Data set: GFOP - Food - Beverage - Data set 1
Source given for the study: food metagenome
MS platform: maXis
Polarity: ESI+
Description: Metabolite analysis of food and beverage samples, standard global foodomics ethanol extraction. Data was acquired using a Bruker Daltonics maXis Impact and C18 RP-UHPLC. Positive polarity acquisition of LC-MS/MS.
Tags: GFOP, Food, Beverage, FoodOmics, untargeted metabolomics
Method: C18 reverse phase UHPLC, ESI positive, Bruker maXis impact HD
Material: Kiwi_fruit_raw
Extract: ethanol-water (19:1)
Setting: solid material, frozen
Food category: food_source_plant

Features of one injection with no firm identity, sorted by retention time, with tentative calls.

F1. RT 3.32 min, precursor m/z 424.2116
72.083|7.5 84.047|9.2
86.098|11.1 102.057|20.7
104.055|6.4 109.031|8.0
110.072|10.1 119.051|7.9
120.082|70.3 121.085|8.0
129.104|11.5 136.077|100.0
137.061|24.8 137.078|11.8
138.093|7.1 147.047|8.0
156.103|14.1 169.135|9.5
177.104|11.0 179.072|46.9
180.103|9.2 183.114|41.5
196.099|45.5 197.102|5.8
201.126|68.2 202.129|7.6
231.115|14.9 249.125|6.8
By mass alone: 169.135 C9H17N2O+, 156.103 C8H14NO2+, 137.061 C8H9O2+. Formula: undetermined. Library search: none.

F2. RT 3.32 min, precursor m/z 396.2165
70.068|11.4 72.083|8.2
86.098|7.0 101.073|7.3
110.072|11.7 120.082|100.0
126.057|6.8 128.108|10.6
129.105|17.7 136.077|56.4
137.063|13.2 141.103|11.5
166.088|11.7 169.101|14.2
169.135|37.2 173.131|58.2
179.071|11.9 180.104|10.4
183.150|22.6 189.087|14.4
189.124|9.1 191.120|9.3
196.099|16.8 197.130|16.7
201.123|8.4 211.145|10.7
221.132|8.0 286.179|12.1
By mass alone: 169.135 C9H17N2O+, 128.108 C7H14NO+. Formula: undetermined. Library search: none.

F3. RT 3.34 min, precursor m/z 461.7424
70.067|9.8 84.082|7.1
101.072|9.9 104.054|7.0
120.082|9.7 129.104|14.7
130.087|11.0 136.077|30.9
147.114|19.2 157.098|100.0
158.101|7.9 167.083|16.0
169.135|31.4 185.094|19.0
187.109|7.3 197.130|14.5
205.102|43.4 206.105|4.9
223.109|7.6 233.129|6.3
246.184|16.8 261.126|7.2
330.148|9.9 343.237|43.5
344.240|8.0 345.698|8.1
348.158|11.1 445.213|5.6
By mass alone: 169.135 C9H17N2O+, 130.087 C6H12NO2+. Formula: undetermined. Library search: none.
